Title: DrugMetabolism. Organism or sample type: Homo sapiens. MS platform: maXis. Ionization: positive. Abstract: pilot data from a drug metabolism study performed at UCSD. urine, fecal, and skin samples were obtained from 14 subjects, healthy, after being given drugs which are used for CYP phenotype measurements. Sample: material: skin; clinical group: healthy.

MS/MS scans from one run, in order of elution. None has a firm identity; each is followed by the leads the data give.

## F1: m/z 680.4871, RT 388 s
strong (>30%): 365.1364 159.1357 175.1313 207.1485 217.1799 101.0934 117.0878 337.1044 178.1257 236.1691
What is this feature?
Tentative composition C42H67NO4P+. This scan alone may not settle the call.

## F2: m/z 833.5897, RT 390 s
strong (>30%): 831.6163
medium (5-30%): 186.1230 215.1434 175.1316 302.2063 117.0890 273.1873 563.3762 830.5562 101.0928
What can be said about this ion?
Tentative composition C48H83NO8P+. The selected precursor is its M+1 isotope peak.

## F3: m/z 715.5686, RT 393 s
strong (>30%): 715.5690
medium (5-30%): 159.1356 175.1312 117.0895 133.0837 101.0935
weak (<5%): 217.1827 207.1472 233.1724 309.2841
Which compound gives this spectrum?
Tentative composition C44H76NO6+. The selected precursor is its M+1 isotope peak.

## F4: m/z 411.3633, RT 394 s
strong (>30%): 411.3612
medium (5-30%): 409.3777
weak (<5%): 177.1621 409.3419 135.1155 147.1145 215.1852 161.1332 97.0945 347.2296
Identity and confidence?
Tentative composition C29H47O+. This scan alone may not settle the call.

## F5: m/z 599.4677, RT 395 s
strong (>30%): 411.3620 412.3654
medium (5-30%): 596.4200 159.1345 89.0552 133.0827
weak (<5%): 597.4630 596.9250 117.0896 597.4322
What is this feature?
Tentative composition C38H63O5+. This scan alone may not settle the call.
Peak assignments: 411.3620 = C29H47O+
Chance of each structure for C38H62O5 [M+H]+: CCC(CCC(C)C1CCC2C3C(=O)C=C4CC(OC(=O)CCCCCCCC(=O)O)CCC4(C)C3CCC12C)C(C)C (in silico) (0.10); other (0.90)

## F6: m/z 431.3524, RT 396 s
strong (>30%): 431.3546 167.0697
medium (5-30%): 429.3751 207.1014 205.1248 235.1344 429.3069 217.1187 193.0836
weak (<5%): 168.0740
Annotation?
Tentative composition C28H47O3+.
Peak assignments: 167.0697 = C9H11O3+; 193.0836 = C11H13O3+; 207.1014 = C12H15O3+; 431.3546 = C28H47O3+ precursor

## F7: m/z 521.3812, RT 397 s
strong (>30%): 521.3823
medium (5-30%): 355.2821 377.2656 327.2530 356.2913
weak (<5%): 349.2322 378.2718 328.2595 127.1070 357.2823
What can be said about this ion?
Tentative composition C29H54NaO6+.
Peak assignments: 327.2530 = C19H35O4+; 349.2322 = C19H34NaO4+; 377.2656 = C21H38NaO4+; 521.3823 = C29H54NaO6+ precursor

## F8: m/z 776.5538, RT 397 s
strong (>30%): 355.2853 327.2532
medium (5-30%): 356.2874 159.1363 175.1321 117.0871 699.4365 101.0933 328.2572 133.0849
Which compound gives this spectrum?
Tentative composition C45H79NO7P+. This scan alone may not settle the call.
Peak assignments: 159.1363 = C9H19O2+; 175.1321 = C9H19O3+; 327.2532 = C19H35O4+

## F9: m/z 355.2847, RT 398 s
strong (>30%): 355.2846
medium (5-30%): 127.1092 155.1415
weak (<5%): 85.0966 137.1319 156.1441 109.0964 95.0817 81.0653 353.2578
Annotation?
Tentative composition C21H39O4+. This scan alone may not settle the call.

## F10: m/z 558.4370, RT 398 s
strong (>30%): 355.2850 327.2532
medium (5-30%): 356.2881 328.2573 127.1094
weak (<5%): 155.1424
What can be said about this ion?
Ion C31H60NO7+, likely [M+NH4]+ of C31H56O7; structure open.
Peak assignments: 327.2532 = C19H35O4+; 355.2850 = C21H39O4+

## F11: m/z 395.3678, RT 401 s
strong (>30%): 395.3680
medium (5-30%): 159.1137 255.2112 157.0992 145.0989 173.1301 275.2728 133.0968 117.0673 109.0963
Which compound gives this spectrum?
Tentative composition C29H47+. This scan alone may not settle the call.
Peak assignments: 145.0989 = C11H13+; 157.0992 = C12H13+; 173.1301 = C13H17+; 255.2112 = C19H27+; 275.2728 = C20H35+; 395.3680 = C29H47+ precursor
Chance of each structure: Ikshusterol, CCC(CCC(C)C1CCC2C3C(O)C=C4CC(O)CCC4(C)C3CCC12C)C(C)C as [M+H-2H2O]+ (0.04); CCC(C=CC(C)C1CCC2C3CC=C4C=CCCC4(C)C3CCC12C)C(C)C as [M+H]+ (0.04); Stigmast-4-ene-3,6-diol, CCC(CCC(C)C1CCC2C3CC(O)C4=CC(O)CCC4(C)C3CCC12C)C(C)C as [M+H-2H2O]+ (0.04); CCC(CCC(C)C1CCC2C3C=CC4=CC=CCC4(C)C3CCC12C)C(C)C as [M+H]+ (0.03); other (0.85)

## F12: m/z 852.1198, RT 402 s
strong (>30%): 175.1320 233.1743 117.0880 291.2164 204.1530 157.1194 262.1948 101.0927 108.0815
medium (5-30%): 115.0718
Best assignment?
By mass alone: 108.0815 C7H10N+.

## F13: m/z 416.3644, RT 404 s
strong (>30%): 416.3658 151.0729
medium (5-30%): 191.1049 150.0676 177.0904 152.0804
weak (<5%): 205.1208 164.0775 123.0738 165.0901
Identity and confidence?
Ranked ion formulas (unconfirmed): C26H46N3O+ 0.16.

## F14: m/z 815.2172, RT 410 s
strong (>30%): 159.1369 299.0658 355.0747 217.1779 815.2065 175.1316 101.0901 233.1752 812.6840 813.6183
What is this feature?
Reads as siloxane background ion. This scan alone may not settle the call.

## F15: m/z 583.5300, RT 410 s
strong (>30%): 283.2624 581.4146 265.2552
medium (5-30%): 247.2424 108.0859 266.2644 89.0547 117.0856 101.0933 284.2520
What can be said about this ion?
Tentative composition C36H71O5+.
